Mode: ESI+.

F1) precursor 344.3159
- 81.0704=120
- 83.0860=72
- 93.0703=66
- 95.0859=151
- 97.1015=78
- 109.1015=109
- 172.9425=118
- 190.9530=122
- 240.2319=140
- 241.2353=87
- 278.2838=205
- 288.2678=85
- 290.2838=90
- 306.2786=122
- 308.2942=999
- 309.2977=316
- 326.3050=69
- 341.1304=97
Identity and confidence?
C20H42NO3+; most likely C20H41NO3 as [M+H]+. No structure assigned. (p = 0.87). Observed at 5.0 min.
Fragment ions: 81.0704: C6H9+ | 83.0860: C6H11+ | 93.0703: C7H9+ | 95.0859: C7H11+ | 97.1015: C7H13+ | 109.1015: C8H13+ | 240.2319: C15H30NO+ | 278.2838: C19H36N+ (CH6O3 lost) | 290.2838: C20H36N+ (3 H2O lost) | 308.2942: C20H38NO+ (2 H2O lost) | 326.3050: C20H40NO2+ (H2O lost)

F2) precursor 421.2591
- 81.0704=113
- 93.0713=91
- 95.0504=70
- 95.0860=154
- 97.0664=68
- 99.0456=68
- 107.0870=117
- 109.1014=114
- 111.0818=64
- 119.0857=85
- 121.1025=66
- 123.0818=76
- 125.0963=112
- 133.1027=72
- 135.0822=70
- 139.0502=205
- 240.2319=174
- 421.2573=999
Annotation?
Tentative composition C24H37O6+. This ion alone may not settle the call. Observed at 4.5 min.

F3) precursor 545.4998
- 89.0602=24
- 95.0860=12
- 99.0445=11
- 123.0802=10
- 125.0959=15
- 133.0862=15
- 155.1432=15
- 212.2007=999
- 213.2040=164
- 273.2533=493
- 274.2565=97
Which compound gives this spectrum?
Tentatively 3-(decanoylamino)-N,N-dimethylpropan-1-amine oxide, CCCCCCCCCC(=O)NCCC[N+](C)(C)[O-] (C15H32N2O2, [2M+H]+). This ion alone may not settle the call. (p = 0.51). Observed at 3.8 min.
Fragment ions: 212.2007: C13H26NO+ | 273.2533: C15H33N2O2+

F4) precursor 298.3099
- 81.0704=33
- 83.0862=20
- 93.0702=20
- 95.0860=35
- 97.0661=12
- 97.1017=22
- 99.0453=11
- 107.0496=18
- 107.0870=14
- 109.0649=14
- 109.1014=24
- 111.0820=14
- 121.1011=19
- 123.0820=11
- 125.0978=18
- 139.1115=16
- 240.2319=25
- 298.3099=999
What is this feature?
Tentative composition C19H40NO+. Observed at 4.4 min.

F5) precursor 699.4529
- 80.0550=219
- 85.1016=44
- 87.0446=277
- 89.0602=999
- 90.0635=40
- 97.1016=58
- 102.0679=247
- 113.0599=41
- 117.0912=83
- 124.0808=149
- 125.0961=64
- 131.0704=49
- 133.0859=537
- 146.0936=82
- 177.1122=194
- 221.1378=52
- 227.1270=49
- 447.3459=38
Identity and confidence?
Low-mass fragments fit 133.0859 C6H13O3+, 125.0961 C8H13O+, 117.0912 C6H13O2+, 97.1016 C7H13+, 89.0602 C4H9O2+, 87.0446 C4H7O2+. Observed at 5.0 min.

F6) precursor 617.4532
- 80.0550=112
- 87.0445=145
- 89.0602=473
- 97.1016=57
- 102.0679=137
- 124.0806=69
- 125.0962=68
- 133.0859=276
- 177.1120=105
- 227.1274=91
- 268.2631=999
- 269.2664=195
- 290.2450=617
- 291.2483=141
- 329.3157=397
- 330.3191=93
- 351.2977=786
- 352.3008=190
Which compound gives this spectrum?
Low-mass fragments fit 133.0859 C6H13O3+, 125.0962 C8H13O+, 97.1016 C7H13+, 89.0602 C4H9O2+, 87.0445 C4H7O2+. Observed at 5.0 min.

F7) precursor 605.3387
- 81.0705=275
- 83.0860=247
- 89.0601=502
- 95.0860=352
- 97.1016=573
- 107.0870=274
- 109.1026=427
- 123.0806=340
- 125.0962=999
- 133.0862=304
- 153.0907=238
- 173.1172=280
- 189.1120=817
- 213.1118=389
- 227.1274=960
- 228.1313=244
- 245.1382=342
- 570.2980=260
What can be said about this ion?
Tentative formulas, best first: C27H49N4O11+ (score 0.11, explains 82%). Low-mass fragments fit 133.0862 C6H13O3+, 125.0962 C8H13O+, 123.0806 C8H11O+, 97.1016 C7H13+, 95.0860 C7H11+, 89.0601 C4H9O2+, 83.0860 C6H11+, 81.0705 C6H9+. Observed at 4.6 min.

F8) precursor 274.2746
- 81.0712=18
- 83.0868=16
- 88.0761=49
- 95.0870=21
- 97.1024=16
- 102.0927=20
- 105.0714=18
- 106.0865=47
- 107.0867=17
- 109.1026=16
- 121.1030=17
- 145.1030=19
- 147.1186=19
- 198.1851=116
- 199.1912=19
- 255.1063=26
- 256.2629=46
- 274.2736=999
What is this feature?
Ion formula C16H36NO2+; adduct and structure open. Observed at 4.5 min.

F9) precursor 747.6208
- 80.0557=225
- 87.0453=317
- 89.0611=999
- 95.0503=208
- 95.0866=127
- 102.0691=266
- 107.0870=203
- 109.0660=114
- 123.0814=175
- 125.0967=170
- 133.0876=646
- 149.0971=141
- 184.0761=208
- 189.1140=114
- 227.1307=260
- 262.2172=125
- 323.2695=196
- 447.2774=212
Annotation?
Low-mass fragments fit 125.0967 C8H13O+. Observed at 4.4 min.

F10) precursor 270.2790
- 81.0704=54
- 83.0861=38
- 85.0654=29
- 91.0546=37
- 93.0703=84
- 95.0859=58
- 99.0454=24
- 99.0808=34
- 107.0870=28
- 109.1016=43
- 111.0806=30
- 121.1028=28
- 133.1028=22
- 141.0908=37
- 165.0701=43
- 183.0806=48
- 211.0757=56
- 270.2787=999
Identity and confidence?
Tentative composition C17H36NO+. Observed at 4.0 min.

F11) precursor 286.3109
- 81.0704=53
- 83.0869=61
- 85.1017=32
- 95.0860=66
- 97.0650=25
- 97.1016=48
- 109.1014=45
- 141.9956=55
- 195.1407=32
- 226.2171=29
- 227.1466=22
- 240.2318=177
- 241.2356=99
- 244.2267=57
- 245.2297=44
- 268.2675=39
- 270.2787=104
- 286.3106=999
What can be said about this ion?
Low-mass fragments fit 85.1017 C6H13+, 81.0704 C6H9+. Observed at 5.0 min.

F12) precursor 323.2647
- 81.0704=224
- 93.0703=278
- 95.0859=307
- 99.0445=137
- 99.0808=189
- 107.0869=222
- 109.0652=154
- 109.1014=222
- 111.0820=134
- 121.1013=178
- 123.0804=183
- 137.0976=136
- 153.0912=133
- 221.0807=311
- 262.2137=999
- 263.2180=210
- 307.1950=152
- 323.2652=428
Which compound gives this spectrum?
Low-mass fragments fit 123.0804 C8H11O+, 121.1013 C9H13+, 109.1014 C8H13+, 109.0652 C7H9O+, 99.0808 C6H11O+, 99.0445 C5H7O2+, 95.0859 C7H11+, 93.0703 C7H9+, 81.0704 C6H9+. Observed at 4.6 min.

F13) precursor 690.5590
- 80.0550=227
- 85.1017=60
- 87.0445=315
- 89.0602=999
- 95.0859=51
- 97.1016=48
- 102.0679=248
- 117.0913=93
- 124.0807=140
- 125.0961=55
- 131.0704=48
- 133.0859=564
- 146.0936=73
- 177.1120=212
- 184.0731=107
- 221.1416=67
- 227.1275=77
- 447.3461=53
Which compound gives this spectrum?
Low-mass fragments fit 133.0859 C6H13O3+, 125.0961 C8H13O+, 117.0913 C6H13O2+, 95.0859 C7H11+, 89.0602 C4H9O2+, 87.0445 C4H7O2+, 85.1017 C6H13+. Observed at 5.0 min.

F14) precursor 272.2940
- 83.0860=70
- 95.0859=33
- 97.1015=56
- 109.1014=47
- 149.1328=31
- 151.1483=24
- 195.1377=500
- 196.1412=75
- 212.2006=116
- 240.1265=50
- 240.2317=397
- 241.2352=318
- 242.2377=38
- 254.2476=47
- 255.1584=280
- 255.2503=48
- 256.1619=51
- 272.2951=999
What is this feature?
Unknown. Observed at 4.2 min.

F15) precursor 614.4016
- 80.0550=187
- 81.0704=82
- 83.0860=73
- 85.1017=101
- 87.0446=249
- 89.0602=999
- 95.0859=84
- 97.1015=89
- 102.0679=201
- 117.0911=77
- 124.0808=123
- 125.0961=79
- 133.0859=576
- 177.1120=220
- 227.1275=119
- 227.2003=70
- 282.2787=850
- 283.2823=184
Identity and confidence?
Tentative formulas, best first: C29H61NO10P+ (score 0.16, explains 86%). Low-mass fragments fit 133.0859 C6H13O3+, 125.0961 C8H13O+, 117.0911 C6H13O2+, 97.1015 C7H13+, 95.0859 C7H11+, 89.0602 C4H9O2+, 87.0446 C4H7O2+, 85.1017 C6H13+, 83.0860 C6H11+, 81.0704 C6H9+. Observed at 5.1 min.

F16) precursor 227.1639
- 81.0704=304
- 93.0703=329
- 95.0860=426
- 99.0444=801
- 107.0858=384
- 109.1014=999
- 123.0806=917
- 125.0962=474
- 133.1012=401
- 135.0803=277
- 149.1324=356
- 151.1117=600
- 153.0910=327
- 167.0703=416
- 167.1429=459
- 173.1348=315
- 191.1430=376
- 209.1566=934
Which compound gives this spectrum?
C13H23O3+; most likely C13H22O3 as [M+H]+. No structure assigned. (p = 0.87). Observed at 3.9 min.
Fragment ions: 81.0704: C6H9+ | 93.0703: C7H9+ | 95.0860: C7H11+ | 99.0444: C5H7O2+ | 107.0858: C8H11+ | 109.1014: C8H13+ | 123.0806: C8H11O+ | 125.0962: C8H13O+ | 133.1012: C10H13+ (C3H10O3 lost) | 149.1324: C11H17+ (C2H6O3 lost) | 151.1117: C10H15O+ (C3H8O2 lost) | 153.0910: C9H13O2+ (C4H10O lost) | 167.1429: C11H19O+ (C2H4O2 lost) | 191.1430: C13H19O+ (2 H2O lost)

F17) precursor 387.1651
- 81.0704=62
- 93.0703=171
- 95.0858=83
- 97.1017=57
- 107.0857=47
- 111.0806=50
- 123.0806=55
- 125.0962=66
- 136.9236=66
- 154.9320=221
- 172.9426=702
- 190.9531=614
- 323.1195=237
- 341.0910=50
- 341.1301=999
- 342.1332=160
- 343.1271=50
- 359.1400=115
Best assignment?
Low-mass fragments fit 125.0962 C8H13O+, 123.0806 C8H11O+, 111.0806 C7H11O+, 97.1017 C7H13+, 95.0858 C7H11+, 93.0703 C7H9+, 81.0704 C6H9+. Observed at 5.0 min.

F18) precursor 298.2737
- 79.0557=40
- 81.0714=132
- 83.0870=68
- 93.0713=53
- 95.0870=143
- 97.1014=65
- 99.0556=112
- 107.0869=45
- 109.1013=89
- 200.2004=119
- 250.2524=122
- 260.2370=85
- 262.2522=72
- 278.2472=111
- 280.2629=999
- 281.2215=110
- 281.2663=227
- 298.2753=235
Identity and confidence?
Ion formula C18H36NO2+; adduct and structure open. This scan alone may not settle the call. (p = 0.97). Observed at 4.5 min.
Fragment ions: 97.1014: C7H13+ | 109.1013: C8H13+ | 200.2004: C12H26NO+ (C6H10O lost) | 250.2524: C17H32N+ (CH4O2 lost) | 262.2522: C18H32N+ (2 H2O lost) | 280.2629: C18H34NO+ (H2O lost) | 298.2753: C18H36NO2+ precursor

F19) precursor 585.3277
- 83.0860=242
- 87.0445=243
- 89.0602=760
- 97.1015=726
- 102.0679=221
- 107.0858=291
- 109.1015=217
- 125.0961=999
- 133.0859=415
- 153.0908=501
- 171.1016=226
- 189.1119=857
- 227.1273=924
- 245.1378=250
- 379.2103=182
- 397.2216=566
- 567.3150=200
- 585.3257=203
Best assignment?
Tentative composition C30H49O11+. Observed at 4.9 min.
Fragment ions: 83.0860: C6H11+ | 87.0445: C4H7O2+ | 89.0602: C4H9O2+ | 97.1015: C7H13+ | 107.0858: C8H11+ | 109.1015: C8H13+ | 125.0961: C8H13O+ | 133.0859: C6H13O3+ | 153.0908: C9H13O2+ | 171.1016: C9H15O3+ | 189.1119: C9H17O4+ | 227.1273: C12H19O4+ | 245.1378: C12H21O5+ | 379.2103: C21H31O6+ | 397.2216: C21H33O7+ | 567.3150: C30H47O10+ (H2O lost) | 585.3257: C30H49O11+ precursor

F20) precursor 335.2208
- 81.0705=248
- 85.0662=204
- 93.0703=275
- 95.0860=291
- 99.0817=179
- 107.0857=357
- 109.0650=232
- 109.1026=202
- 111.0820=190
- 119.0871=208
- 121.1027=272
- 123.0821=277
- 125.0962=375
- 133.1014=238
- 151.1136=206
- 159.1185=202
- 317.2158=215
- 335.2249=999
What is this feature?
Tentative formulas, best first: C20H31O4+ (score 0.16, explains 39%). Low-mass fragments fit 133.1014 C10H13+, 125.0962 C8H13O+, 109.0650 C7H9O+, 107.0857 C8H11+, 95.0860 C7H11+, 93.0703 C7H9+, 81.0705 C6H9+. Observed at 4.6 min.

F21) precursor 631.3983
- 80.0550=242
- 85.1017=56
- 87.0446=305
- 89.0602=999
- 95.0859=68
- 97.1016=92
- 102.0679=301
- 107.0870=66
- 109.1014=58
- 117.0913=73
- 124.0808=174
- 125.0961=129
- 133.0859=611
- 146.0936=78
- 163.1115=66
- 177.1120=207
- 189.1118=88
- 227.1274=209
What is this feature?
Tentative formulas, best first: C32H59N2O8S+ (score 0.10, explains 85%). Low-mass fragments fit 133.0859 C6H13O3+, 125.0961 C8H13O+, 117.0913 C6H13O2+, 109.1014 C8H13+, 97.1016 C7H13+, 95.0859 C7H11+, 89.0602 C4H9O2+, 87.0446 C4H7O2+, 85.1017 C6H13+. Observed at 5.0 min.

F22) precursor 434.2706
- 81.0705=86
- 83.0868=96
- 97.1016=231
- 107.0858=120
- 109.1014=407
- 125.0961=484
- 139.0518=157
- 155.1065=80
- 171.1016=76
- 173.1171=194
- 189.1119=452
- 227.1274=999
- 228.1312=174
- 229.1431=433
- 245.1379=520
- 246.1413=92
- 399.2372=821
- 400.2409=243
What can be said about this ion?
Low-mass fragments fit 125.0961 C8H13O+, 109.1014 C8H13+, 107.0858 C8H11+, 97.1016 C7H13+, 81.0705 C6H9+. Observed at 4.4 min.

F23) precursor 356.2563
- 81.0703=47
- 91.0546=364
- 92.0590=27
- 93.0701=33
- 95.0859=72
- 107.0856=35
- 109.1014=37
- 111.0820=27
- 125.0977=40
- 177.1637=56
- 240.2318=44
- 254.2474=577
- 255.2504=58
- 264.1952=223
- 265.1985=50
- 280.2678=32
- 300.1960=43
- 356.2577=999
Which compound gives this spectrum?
Low-mass fragments fit 109.1014 C8H13+, 107.0856 C8H11+, 95.0859 C7H11+, 93.0701 C7H9+, 91.0546 C7H7+, 81.0703 C6H9+. Observed at 4.6 min.

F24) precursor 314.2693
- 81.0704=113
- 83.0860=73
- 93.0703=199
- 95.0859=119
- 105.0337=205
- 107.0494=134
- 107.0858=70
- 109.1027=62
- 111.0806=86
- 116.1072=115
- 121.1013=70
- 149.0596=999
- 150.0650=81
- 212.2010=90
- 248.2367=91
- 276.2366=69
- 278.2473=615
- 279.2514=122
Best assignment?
C18H36NO3+; most likely C18H35NO3 as [M+H]+. No structure assigned. (p = 0.73). Observed at 4.2 min.
Fragment ions: 81.0704: C6H9+ | 83.0860: C6H11+ | 93.0703: C7H9+ | 95.0859: C7H11+ | 105.0337: C7H5O+ | 107.0494: C7H7O+ | 107.0858: C8H11+ | 111.0806: C7H11O+ | 116.1072: C6H14NO+ | 121.1013: C9H13+ | 212.2010: C13H26NO+ | 248.2367: C17H30N+ (CH6O3 lost) | 278.2473: C18H32NO+ (2 H2O lost)

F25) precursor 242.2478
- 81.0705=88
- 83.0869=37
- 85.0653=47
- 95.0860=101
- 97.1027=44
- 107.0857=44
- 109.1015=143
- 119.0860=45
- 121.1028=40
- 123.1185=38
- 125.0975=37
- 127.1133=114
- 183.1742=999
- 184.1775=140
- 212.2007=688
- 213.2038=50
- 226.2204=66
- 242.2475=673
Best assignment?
C15H32NO+; most likely C15H32NO as [M]+. No structure assigned. (p = 0.85). Observed at 3.7 min.
Fragment ions: 81.0705: C6H9+ | 85.0653: C5H9O+ | 95.0860: C7H11+ | 107.0857: C8H11+ | 109.1015: C8H13+ | 183.1742: C12H23O+ (C3H9N lost) | 212.2007: C13H26NO+ (C2H6 lost) | 242.2475: C15H32NO+ precursor

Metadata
Organism or sample type: Homo sapiens
MS platform: Q Exactive
Preparation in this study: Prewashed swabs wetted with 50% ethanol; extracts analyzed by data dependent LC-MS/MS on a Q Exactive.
Material: skin and surface swab
Extract: 50% ethanol swab
Dataset: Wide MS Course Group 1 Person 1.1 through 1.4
